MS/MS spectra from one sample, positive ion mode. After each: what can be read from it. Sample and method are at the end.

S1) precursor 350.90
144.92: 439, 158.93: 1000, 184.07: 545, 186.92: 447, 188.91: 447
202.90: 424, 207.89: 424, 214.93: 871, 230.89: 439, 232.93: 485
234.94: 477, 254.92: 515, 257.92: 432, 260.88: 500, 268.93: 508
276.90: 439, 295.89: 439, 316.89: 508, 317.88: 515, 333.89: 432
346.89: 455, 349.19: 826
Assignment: Reads as inorganic or metal-containing ion. Elutes at 13.3 min.

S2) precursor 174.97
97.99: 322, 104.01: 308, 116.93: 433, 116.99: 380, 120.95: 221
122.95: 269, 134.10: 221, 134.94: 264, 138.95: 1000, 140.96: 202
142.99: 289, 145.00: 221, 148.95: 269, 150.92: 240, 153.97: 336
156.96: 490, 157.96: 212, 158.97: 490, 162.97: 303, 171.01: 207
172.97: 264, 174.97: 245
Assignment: Reads as inorganic or metal-containing ion. Elutes at 13.7 min.

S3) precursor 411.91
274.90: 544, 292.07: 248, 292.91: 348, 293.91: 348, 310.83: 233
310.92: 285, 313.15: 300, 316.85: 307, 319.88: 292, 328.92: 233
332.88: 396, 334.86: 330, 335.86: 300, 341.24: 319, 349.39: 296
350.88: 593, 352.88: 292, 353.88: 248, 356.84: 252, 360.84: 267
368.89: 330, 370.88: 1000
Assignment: Reads as inorganic or metal-containing ion. Elutes at 13.7 min.

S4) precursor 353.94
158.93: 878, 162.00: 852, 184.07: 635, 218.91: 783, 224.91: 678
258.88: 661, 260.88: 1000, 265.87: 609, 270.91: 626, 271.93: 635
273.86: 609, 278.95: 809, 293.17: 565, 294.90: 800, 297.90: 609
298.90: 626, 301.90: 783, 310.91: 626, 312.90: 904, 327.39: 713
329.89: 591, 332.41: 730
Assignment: Reads as inorganic or metal-containing ion. Elutes at 13.4 min.

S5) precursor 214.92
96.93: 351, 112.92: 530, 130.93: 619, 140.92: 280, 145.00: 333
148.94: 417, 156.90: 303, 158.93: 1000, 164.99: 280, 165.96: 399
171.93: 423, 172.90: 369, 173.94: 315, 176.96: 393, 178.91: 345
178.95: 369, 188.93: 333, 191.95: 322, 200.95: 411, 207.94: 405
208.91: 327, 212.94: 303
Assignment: Reads as inorganic or metal-containing ion. Elutes at 13.3 min.

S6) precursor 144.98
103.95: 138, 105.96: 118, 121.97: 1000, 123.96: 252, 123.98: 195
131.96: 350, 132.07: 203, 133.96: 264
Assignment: Best ion formula, uncertain: C5H2N2NaS+. Elutes at 13.2 min.

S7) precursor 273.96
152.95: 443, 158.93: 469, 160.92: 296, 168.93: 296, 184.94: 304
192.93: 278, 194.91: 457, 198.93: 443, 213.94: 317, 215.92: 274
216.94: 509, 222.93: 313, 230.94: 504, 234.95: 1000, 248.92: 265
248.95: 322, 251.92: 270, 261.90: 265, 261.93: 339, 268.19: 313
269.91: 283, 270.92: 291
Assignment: Reads as inorganic or metal-containing ion. Elutes at 13.6 min.

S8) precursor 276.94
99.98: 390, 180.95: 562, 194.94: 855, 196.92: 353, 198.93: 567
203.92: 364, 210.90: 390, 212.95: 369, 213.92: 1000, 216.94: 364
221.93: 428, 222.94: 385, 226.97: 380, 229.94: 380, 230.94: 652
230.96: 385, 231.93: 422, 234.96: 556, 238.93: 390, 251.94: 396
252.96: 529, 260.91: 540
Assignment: Reads as inorganic or metal-containing ion. Elutes at 13.6 min.

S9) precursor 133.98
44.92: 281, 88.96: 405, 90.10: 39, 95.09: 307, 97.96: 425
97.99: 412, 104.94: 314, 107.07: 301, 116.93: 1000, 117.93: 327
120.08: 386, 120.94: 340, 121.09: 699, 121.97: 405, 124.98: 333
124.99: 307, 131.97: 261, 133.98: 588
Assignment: Reads as inorganic or metal-containing ion. Elutes at 13.8 min.

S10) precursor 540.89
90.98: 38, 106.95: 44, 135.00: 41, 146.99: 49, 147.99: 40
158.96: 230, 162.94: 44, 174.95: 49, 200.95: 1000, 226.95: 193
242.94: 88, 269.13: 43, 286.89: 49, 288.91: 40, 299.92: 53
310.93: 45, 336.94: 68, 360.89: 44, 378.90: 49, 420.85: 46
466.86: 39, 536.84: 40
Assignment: Reads as inorganic or metal-containing ion. Elutes at 13.2 min.

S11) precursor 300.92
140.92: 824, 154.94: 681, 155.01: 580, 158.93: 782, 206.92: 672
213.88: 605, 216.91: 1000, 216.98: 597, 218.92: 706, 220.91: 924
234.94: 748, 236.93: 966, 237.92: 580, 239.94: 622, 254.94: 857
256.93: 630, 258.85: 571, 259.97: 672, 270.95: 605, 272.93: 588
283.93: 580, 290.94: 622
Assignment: Reads as inorganic or metal-containing ion. Elutes at 13.4 min.

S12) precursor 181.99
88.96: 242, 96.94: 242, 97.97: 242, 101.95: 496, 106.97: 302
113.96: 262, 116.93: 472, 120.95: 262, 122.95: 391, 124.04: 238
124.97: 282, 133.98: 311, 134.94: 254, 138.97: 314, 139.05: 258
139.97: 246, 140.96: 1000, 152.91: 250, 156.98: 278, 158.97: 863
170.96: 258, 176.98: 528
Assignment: Reads as inorganic or metal-containing ion. Elutes at 13.7 min.

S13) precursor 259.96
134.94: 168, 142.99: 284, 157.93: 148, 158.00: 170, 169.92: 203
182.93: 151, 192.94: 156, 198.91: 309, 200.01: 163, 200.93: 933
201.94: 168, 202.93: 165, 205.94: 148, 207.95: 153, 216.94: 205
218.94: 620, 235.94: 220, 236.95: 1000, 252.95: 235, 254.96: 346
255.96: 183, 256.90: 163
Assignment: Reads as inorganic or metal-containing ion. Elutes at 13.7 min.

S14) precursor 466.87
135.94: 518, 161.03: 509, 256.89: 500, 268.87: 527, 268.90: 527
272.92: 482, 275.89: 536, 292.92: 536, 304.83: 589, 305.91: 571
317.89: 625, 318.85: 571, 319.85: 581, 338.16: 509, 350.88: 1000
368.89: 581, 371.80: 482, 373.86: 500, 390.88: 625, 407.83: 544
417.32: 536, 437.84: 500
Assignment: Reads as inorganic or metal-containing ion. Elutes at 13.7 min.

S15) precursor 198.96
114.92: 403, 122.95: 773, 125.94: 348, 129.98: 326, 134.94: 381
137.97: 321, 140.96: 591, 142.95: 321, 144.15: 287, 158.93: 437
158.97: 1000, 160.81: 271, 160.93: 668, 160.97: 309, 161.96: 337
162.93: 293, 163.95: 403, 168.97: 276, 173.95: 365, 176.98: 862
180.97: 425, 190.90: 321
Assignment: Reads as inorganic or metal-containing ion. Elutes at 13.3 min.

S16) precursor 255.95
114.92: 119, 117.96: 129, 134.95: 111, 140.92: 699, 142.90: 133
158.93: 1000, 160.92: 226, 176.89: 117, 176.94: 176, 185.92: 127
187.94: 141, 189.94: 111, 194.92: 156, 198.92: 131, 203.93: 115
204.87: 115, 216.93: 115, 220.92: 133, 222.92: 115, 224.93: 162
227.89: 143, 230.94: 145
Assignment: Reads as inorganic or metal-containing ion. Elutes at 13.3 min.

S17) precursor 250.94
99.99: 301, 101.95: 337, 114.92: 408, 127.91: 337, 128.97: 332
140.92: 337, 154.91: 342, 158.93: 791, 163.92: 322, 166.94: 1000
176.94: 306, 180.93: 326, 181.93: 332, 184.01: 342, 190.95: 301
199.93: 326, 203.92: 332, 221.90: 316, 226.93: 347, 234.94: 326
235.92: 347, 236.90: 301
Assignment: Reads as inorganic or metal-containing ion. Elutes at 13.3 min.

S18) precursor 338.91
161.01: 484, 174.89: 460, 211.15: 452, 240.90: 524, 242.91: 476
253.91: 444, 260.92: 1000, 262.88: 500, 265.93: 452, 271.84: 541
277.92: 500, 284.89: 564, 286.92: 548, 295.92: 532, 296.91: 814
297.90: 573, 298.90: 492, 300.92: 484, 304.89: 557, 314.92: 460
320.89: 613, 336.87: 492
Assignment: Reads as inorganic or metal-containing ion. Elutes at 13.6 min.

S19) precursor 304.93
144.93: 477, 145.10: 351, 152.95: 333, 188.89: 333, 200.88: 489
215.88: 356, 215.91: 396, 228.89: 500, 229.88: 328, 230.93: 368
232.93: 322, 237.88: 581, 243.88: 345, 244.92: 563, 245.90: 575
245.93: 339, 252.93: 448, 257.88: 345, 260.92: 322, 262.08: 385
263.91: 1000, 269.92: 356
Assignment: Reads as inorganic or metal-containing ion. Elutes at 13.8 min.

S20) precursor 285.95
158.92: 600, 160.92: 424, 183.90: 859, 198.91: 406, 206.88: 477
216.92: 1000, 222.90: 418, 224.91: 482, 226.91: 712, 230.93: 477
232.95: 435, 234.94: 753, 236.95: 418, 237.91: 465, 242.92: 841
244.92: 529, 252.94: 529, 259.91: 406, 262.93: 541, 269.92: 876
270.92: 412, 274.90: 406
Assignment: Reads as inorganic or metal-containing ion. Elutes at 13.4 min.

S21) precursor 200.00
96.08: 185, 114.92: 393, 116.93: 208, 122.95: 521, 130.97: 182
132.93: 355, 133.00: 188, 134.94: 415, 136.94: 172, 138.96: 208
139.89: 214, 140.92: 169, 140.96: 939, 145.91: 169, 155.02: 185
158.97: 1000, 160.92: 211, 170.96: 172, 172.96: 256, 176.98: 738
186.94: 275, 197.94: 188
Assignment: Reads as inorganic or metal-containing ion. Elutes at 13.4 min.

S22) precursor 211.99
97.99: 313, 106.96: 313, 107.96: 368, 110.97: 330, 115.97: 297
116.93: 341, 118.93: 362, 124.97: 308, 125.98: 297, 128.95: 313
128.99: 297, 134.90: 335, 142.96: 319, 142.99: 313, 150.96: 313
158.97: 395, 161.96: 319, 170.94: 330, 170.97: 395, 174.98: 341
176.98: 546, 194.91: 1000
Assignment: Reads as inorganic or metal-containing ion. Elutes at 13.8 min.

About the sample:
Species: Homo sapiens
Acquired on: maXis
Preparation in this study: Sputum extracted sequentially with ethyl acetate then methanol, dried, redissolved in methanol. Bruker maXis qTOF, water/acetonitrile gradient with 0.1% formic acid, positive mode data-dependent MS/MS.
Material: sputum
Method: maXis qTOF, positive mode
Extract: ethyl acetate then methanol
Clinical group: cystic fibrosis
Data set: 4y longitudinal
